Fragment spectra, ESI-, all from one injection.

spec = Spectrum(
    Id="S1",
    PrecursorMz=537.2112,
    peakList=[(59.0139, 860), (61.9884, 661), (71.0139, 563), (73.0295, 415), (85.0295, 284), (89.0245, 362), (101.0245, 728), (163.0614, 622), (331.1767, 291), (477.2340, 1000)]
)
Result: Tentative composition C24H38ClO11-. CE 27.5.
Fragment ions: 59.0139 = C2H3O2- | 71.0139 = C3H3O2- | 73.0295 = C3H5O2- | 85.0295 = C4H5O2- | 89.0245 = C3H5O3- | 101.0245 = C4H5O3- | 163.0614 = C6H11O5- | 331.1767 = C16H27O7- | 477.2340 = C22H37O11- (C2HCl lost)

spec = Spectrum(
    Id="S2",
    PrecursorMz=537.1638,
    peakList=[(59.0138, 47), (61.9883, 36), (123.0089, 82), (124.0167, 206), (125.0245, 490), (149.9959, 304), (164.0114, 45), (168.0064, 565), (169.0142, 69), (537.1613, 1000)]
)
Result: Likely formula C25H30O13 ([M-H]-, ion C25H29O13-). CE 27.5.
Fragment ions: 59.0138 = C2H3O2- | 124.0167 = C6H4O3-• | 125.0245 = C6H5O3- | 168.0064 = C7H4O5-• | 169.0142 = C7H5O5- | 537.1613 = precursor

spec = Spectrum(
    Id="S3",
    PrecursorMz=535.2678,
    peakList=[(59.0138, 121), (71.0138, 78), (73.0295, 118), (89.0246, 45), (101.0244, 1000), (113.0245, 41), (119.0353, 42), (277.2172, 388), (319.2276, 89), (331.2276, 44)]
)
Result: Low-mass fragments fit 101.0244 C4H5O3-, 73.0295 C3H5O2-, 71.0138 C3H3O2-, 59.0138 C2H3O2-. CE 27.5.

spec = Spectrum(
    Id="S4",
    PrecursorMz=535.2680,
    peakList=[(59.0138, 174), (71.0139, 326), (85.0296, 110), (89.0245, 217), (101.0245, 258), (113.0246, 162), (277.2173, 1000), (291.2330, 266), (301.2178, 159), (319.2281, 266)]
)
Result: Candidate ion formulas, none certain: C25H44O10P- 0.75. Top candidate: [M-H]- of C25H45O10P. Assuming C25H44O10P-: assigned ions: 319.2281 C20H31O3-, 301.2178 C20H29O2-, 291.2330 C19H31O2-, 277.2173 C18H29O2-, 113.0246 C5H5O3-, 101.0245 C4H5O3-, 89.0245 C3H5O3-, 85.0296 C4H5O2-, 71.0139 C3H3O2-, 59.0138 C2H3O2-. CE 27.5.

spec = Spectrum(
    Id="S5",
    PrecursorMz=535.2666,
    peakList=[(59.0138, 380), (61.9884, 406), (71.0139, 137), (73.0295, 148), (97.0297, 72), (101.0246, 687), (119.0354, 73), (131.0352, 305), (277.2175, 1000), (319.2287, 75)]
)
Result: Candidate ion formulas, none certain: C27H39N2O9- 0.70. Assuming C27H39N2O9-: fragment formulas: 319.2287 C20H31O3-, 277.2175 C18H29O2-, 131.0352 C5H7O4-, 119.0354 C4H7O4-, 101.0246 C4H5O3-, 97.0297 C5H5O2-, 73.0295 C3H5O2-, 71.0139 C3H3O2-, 59.0138 C2H3O2-. CE 27.5.

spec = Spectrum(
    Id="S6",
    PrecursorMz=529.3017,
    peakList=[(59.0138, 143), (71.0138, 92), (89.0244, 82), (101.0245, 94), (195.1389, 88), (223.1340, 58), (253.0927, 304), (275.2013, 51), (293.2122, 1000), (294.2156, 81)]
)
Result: Tentatively the lipid MGMG 18:3;O (C27H46O10, [M-H]-). CE 27.5.
Fragment ions: 59.0138 = C2H3O2- | 71.0138 = C3H3O2- | 89.0244 = C3H5O3- | 101.0245 = C4H5O3- | 195.1389 = C12H19O2- | 223.1340 = C13H19O3- | 253.0927 = C9H17O8- | 293.2122 = C18H29O3-

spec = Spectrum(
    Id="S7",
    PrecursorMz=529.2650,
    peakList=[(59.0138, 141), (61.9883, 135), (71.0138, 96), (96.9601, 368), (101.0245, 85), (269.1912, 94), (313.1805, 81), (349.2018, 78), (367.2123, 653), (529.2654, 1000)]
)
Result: Tentative composition C26H41O11-. CE 27.5.

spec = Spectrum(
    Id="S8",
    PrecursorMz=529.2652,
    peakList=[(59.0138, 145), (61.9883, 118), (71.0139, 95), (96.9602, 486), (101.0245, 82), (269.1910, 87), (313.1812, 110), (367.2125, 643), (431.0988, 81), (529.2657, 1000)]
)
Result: Tentative composition C26H41O11-. CE 27.5.
Fragment ions: 59.0138 = C2H3O2- | 71.0139 = C3H3O2- | 101.0245 = C4H5O3- | 269.1910 = C19H25O- | 367.2125 = C20H31O6- | 529.2657 = precursor

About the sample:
Source given for the study: Laurus nobilis
Mass spectrometer: Q Exactive
Title: Reference metabolome of Laurus nobilis, several tissues, redundant spectra removed
